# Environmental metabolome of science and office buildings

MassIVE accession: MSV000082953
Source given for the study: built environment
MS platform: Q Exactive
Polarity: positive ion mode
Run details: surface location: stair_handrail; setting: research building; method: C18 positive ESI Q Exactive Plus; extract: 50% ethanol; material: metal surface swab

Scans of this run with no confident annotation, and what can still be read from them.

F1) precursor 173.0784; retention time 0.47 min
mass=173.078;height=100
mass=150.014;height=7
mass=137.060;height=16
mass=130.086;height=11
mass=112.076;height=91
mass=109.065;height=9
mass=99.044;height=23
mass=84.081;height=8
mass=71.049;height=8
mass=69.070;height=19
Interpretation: Tentative composition C6H14NaO4+. This spectrum alone may not be enough to confirm it.

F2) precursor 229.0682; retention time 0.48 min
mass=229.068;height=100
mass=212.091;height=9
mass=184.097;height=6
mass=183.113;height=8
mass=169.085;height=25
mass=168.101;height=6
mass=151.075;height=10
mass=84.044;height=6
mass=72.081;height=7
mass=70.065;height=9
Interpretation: Small ions: 84.044 C4H6NO+, 70.065 C4H8N+. Commonly read as 84.044 (glutamate or glutamine fragment), 70.065 (proline immonium), though other structures fit. Formula: undetermined. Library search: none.

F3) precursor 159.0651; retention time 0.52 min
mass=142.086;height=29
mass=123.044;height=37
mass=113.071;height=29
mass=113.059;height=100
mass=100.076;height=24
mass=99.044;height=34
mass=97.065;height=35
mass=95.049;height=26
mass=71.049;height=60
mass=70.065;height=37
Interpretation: Losses from the precursor: 2 H2O to 123.044, CH2O2 to 113.059, C2H4O2 to 99.044, CH2O2 + H2O to 95.049. Small ions: 113.071 C5H9N2O+, 113.059 C6H9O2+, 99.044 C5H7O2+, 97.065 C6H9O+, 95.049 C6H7O+, 71.049 C4H7O+. Formula: undetermined. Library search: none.

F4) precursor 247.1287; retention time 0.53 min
mass=230.102;height=25 C10H16NO5+ loss of NH3
mass=215.088;height=59
mass=212.091;height=27 C10H14NO4+ loss of H2O + NH3
mass=184.097;height=25 C9H14NO3+ loss of CH5NO2
mass=169.086;height=48 C9H13O3+ loss of CH6N2O2
mass=137.060;height=45 C8H9O2+
mass=124.087;height=100
mass=118.086;height=20 C5H12NO2+
mass=112.076;height=94 C6H10NO+
mass=72.081;height=33 C4H10N+
Interpretation: Ion C10H19N2O5+, likely [M+H]+ of C10H18N2O5; structure open. Likely class: Carboxylic acids and derivatives. Confidence 0.92.

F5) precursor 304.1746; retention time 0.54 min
mass=304.176;height=19 C14H26NO6+ (precursor)
mass=281.017;height=7
mass=201.132;height=8
mass=200.128;height=47 C10H18NO3+
mass=187.096;height=9 C9H15O4+
mass=116.070;height=5 C5H10NO2+
mass=113.060;height=100 C6H9O2+
mass=86.096;height=9 C5H12N+
mass=72.081;height=7 C4H10N+
mass=70.065;height=7 C4H8N+
Interpretation: Tentative composition C14H26NO6+. Likely class: Carboxylic acids and derivatives. Confidence 0.59.
Possible structures for C14H22O6 [M+NH4]+ (probability): C=C(C)C(=O)OCCOCCOCCOC(=O)C(=C)C 0.30; something else 0.70

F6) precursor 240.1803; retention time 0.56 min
mass=195.123;height=56 C8H19O5+ loss of C2H7N
mass=177.112;height=6 C8H17O4+ loss of C2H9NO
mass=151.096;height=5 C6H15O4+ loss of C4H11NO
mass=134.089;height=5
mass=133.086;height=43
mass=107.070;height=5 C4H11O3+
mass=103.039;height=5 C4H7O3+
mass=90.063;height=8
mass=89.060;height=100 C4H9O2+
Interpretation: [M+NH4]+ of C10H22O5, probably 3,6,9,12-Tetraoxatetradecan-1-ol, CCOCCOCCOCCOCCO. Likely class: Organooxygen compounds. Confidence 0.76.
Possible structures for C10H22O5 [M+NH4]+ (probability): 3,6,9,12-Tetraoxatetradecan-1-ol, CCOCCOCCOCCOCCO 0.76; something else 0.24

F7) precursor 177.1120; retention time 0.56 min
mass=159.065;height=26
mass=141.091;height=100 C8H13O2+ loss of 2 H2O
mass=141.054;height=11
mass=123.080;height=12 C8H11O+ loss of 3 H2O
mass=123.044;height=13
mass=119.049;height=14
mass=113.060;height=26 C6H9O2+ loss of C2H8O2
mass=97.065;height=95 C6H9O+ loss of C2H8O3
mass=91.054;height=13 C7H7+ loss of CH10O4
mass=89.060;height=43 C4H9O2+ loss of C4H8O2
Interpretation: Ion C8H17O4+, likely [M+H]+ of C8H16O4; structure open. A better scan would help confirm this. Confidence 0.78.
Possible structures for C8H16O4 [M+H]+ (probability): 2,3,5,6-tetramethyl-1,4-dioxane-2,5-diol, CC1OC(C)(O)C(C)OC1(C)O 0.19; 2,3-Dihydropyrenophorolic acid, CC(O)CCC(O)CCC(=O)O 0.06; something else 0.75

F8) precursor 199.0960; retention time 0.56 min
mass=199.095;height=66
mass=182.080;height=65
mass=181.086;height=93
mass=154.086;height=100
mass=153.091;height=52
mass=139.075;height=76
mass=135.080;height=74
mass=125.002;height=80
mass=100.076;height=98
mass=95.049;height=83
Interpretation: Losses from the precursor: H2O to 181.086, CH2O2 to 153.091, C2H4O2 to 139.075, CH2O2 + H2O to 135.080. Small ions: 154.086 C8H12NO2+, 135.080 C9H11O+, 95.049 C6H7O+. Formula: undetermined. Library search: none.

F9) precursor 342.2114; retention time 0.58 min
mass=297.154;height=100 C12H25O8+ loss of C2H7N
mass=262.135;height=40
mass=261.131;height=29
mass=163.075;height=97 C10H11O2+
mass=133.086;height=42 C6H13O3+
mass=105.033;height=60 C7H5O+
mass=103.039;height=90 C4H7O3+
mass=89.060;height=66 C4H9O2+
mass=87.044;height=33 C4H7O2+
mass=70.065;height=34
Interpretation: Tentative composition C14H32NO8+. Confidence 0.88.

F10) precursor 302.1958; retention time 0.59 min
mass=302.196;height=100 C15H28NO5+ (precursor)
mass=279.016;height=20
mass=204.979;height=9
mass=202.107;height=36 C9H16NO4+
mass=200.128;height=68 C10H18NO3+
mass=164.984;height=8
mass=162.076;height=11 C6H12NO4+
mass=151.039;height=14 C8H7O3+
mass=123.117;height=13 C9H15+
mass=102.091;height=43 C5H12NO+
Interpretation: Tentative composition C15H28NO5+. Confidence 0.63.
Possible structures for C15H27NO5 [M+H]+ (probability): CC1(C)CC(O)CC(C)(C)N1C(CCCC(=O)O)C(=O)O (in silico) 0.15; something else 0.85

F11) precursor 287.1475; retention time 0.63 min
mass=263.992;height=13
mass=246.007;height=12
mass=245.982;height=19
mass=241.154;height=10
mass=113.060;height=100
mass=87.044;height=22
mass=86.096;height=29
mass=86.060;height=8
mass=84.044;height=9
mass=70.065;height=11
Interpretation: Small ions: 113.060 C6H9O2+, 87.044 C4H7O2+, 86.096 C5H12N+, 86.060 C4H8NO+, 84.044 C4H6NO+, 70.065 C4H8N+. Commonly read as 86.096 (leucine or isoleucine immonium), though other structures fit. Formula: undetermined. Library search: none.

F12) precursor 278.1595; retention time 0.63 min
mass=259.115;height=100
mass=236.149;height=60 C10H22NO5+ loss of C2H2O
mass=149.023;height=50 C8H5O3+
mass=144.065;height=53
mass=143.070;height=69 C7H11O3+
mass=129.054;height=54 C6H9O3+
mass=111.044;height=56 C6H7O2+
mass=91.054;height=49 C7H7+
mass=87.044;height=62 C4H7O2+
mass=86.060;height=51
Interpretation: Tentative composition C12H24NO6+. A better scan would help confirm this. Confidence 0.84.

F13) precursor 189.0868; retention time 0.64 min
mass=162.055;height=15
mass=149.023;height=12
mass=128.070;height=100 C6H10NO2+ loss of CH3NO2
mass=125.060;height=15
mass=121.966;height=24
mass=115.039;height=17 C5H7O3+ loss of C2H6N2O
mass=111.044;height=24 C6H7O2+ loss of CH6N2O2
mass=100.076;height=20 C5H10NO+ loss of C2H3NO3
mass=87.044;height=18 C4H7O2+
mass=61.040;height=28
Interpretation: [M+H]+ of C7H12N2O4; best candidate, uncertain: 6-(carbamoylamino)-6-oxohexanoic acid, NC(=O)NC(=O)CCCCC(=O)O. Confidence 0.55.
Possible structures for C7H12N2O4 [M+H]+ (probability): 6-(carbamoylamino)-6-oxohexanoic acid, NC(=O)NC(=O)CCCCC(=O)O 0.55; something else 0.45

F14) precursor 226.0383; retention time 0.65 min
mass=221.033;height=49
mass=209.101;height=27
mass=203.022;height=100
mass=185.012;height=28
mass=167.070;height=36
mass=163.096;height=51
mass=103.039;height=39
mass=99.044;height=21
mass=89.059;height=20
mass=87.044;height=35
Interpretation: Small ions: 103.039 C4H7O3+, 99.044 C5H7O2+, 89.059 C4H9O2+, 87.044 C4H7O2+. Commonly read as 89.059 (polyethylene glycol unit), though other structures fit. Formula: undetermined. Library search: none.

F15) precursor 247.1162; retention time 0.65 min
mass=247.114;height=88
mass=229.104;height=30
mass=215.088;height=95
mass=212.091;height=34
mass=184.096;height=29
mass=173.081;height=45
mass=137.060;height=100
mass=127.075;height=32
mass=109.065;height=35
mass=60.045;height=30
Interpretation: Small ions: 173.081 C8H13O4+, 127.075 C7H11O2+, 109.065 C7H9O+, 60.045 C2H6NO+. Formula: undetermined. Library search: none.

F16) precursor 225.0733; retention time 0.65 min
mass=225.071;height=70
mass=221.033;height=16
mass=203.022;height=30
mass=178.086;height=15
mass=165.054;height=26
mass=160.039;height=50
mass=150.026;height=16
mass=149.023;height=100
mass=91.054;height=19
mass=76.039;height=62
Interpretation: Small ions: 76.039 C2H6NO2+. Formula: undetermined. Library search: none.

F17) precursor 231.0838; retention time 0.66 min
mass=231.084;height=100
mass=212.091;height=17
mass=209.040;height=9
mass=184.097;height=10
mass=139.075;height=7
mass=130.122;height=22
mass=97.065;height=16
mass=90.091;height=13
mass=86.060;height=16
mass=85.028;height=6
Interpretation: Small ions: 86.060 C4H8NO+. Formula: undetermined. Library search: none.

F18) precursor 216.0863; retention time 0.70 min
mass=216.086;height=9 C9H14NO5+ (precursor)
mass=198.076;height=100 C9H12NO4+ loss of H2O
mass=170.081;height=16 C8H12NO3+ loss of CH2O2
mass=143.070;height=8 C7H11O3+ loss of C2H3NO2
mass=142.086;height=10 C7H12NO2+ loss of C2H2O3
mass=125.060;height=10 C7H9O2+ loss of C2H5NO3
mass=124.076;height=5 C7H10NO+ loss of C2H4O4
mass=116.070;height=11 C5H10NO2+
mass=101.025;height=9
mass=70.066;height=17
Interpretation: Likely Succinyl-L-proline, O=C(O)CCC(=O)N1CCCC1C(=O)O or a close isomer (C9H13NO5, [M+H]+). Confidence 0.84.
Possible structures for C9H13NO5 [M+H]+ (probability): Succinyl-L-proline, O=C(O)CCC(=O)N1CCCC1C(=O)O 0.47; something else 0.53

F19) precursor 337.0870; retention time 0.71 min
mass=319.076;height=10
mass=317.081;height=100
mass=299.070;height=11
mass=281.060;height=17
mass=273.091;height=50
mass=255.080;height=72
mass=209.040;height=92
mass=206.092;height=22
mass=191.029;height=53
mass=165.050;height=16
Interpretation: Losses from the precursor: HF to 317.081, C6H10O4 to 191.029. Ranked ion formulas (unconfirmed): C20H14FO4+, score 0.21. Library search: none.

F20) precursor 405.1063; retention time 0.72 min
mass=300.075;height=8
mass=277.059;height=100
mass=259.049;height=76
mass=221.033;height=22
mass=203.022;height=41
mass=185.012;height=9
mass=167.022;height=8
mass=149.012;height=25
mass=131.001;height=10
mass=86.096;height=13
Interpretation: Losses from the precursor: C6H10O4 to 259.049. Small ions: 86.096 C5H12N+. Formula: undetermined. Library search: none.

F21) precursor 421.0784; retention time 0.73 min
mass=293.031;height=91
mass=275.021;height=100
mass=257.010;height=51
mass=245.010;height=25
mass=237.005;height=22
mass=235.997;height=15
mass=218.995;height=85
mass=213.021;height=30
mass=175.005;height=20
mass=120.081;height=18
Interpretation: Losses from the precursor: C6H10O4 to 275.021. Small ions: 120.081 C8H10N+. Commonly read as 120.081 (phenylalanine immonium), though other structures fit. Formula: undetermined. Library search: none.

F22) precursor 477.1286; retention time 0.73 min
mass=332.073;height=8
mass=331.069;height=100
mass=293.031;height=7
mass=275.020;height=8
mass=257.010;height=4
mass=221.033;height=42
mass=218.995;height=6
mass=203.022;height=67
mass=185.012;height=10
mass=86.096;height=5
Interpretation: Reads as metal adduct ion. Confidence 0.73.

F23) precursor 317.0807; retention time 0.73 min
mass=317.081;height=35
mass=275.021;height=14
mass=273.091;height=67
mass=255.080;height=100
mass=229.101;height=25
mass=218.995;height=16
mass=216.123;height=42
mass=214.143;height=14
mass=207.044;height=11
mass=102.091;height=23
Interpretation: Losses from the precursor: CO2 to 273.091. Small ions: 102.091 C5H12NO+. Formula: undetermined. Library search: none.

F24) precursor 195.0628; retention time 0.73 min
mass=195.063;height=52 C8H12NaO4+ (precursor)
mass=137.060;height=7 C8H9O2+ loss of H3NaO2
mass=135.080;height=7
mass=135.044;height=12 C8H7O2+ loss of H5NaO2
mass=133.086;height=25
mass=131.974;height=14
mass=113.964;height=17
mass=107.070;height=8 C4H11O3+ loss of C4HNaO
mass=91.054;height=43 C7H7+
mass=89.060;height=100 C4H9O2+
Interpretation: Tentative composition C8H12NaO4+. A better scan would help confirm this. Confidence 0.76.

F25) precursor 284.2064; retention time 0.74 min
mass=243.014;height=4
mass=240.152;height=7
mass=239.148;height=100 C10H23O6+ loss of C2H7N
mass=177.112;height=8
mass=151.096;height=4 C6H15O4+
mass=133.086;height=46 C6H13O3+
mass=89.060;height=55 C4H9O2+
Interpretation: [M+NH4]+ of C12H26O6; best candidate, uncertain: 3,6,9,12,15-Pentaoxaheptadecan-1-ol, CCOCCOCCOCCOCCOCCO. Likely class: Organooxygen compounds. Confidence 0.54.
Possible structures for C12H26O6 [M+NH4]+ (probability): 3,6,9,12,15-Pentaoxaheptadecan-1-ol, CCOCCOCCOCCOCCOCCO 0.54; something else 0.46

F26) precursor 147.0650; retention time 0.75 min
mass=147.065;height=7 C6H11O4+ (precursor)
mass=129.054;height=15 C6H9O3+ loss of H2O
mass=123.964;height=100
mass=111.044;height=20 C6H7O2+ loss of 2 H2O
mass=101.060;height=53 C5H9O2+ loss of CH2O2
mass=100.076;height=13
mass=83.049;height=13 C5H7O+ loss of CH2O2 + H2O
mass=72.081;height=7
mass=64.927;height=10
mass=55.055;height=13 C4H7+ loss of C2H4O4
Interpretation: The ion is C6H11O4+. Confidence 1.00.

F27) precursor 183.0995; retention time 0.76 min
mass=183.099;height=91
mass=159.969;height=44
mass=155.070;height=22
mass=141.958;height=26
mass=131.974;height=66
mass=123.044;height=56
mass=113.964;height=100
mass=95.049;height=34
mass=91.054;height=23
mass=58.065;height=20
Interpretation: Tentative composition C6H11N6O+. A better scan would help confirm this. Some main peaks are unassigned, so the spectrum may be mixed.

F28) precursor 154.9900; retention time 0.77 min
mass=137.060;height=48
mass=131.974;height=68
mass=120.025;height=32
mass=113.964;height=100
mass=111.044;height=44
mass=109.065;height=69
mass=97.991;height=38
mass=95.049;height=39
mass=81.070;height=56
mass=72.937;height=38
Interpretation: Probably not a sample metabolite as such: iron adduct ion, FeC4H7N2O+. Confidence 0.93.

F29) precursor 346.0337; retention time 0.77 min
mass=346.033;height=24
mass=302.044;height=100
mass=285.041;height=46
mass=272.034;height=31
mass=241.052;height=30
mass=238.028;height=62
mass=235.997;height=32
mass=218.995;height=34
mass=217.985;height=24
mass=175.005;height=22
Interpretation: Probably not a sample metabolite as such: iron adduct ion, FeC12H18O8+. Confidence 0.85.

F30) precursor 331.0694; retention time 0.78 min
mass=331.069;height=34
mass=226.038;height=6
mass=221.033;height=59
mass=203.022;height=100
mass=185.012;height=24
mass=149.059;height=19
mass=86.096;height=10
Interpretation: Losses from the precursor: C6H10O4 to 185.012. Small ions: 86.096 C5H12N+. Formula: undetermined. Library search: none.

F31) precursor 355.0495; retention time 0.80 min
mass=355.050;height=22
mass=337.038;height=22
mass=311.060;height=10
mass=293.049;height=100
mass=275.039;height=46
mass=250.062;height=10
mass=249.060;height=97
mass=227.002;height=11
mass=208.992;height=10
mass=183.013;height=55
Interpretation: Losses from the precursor: H2O to 337.038, CO2 to 311.060, C6H10O4 to 208.992. Formula: undetermined. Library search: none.

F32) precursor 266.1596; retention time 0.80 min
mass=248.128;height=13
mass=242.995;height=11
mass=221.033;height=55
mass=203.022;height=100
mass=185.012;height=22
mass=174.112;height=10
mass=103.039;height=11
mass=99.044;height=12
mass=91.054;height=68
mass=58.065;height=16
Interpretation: Tentative composition C11H24NO6+. A better scan would help confirm this.

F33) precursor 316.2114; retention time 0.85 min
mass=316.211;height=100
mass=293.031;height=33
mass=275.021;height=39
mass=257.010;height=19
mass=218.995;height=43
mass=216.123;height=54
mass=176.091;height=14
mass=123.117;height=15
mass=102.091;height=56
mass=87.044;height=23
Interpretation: Tentative composition C16H30NO5+.

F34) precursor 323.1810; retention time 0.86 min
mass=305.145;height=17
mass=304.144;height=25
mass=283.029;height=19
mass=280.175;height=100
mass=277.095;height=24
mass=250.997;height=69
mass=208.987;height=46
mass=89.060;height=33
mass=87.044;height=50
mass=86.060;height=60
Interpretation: Losses from the precursor: HNCO to 280.175. Small ions: 89.060 C4H9O2+, 87.044 C4H7O2+, 86.060 C4H8NO+. Commonly read as 89.060 (polyethylene glycol unit), though other structures fit. Formula: undetermined. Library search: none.
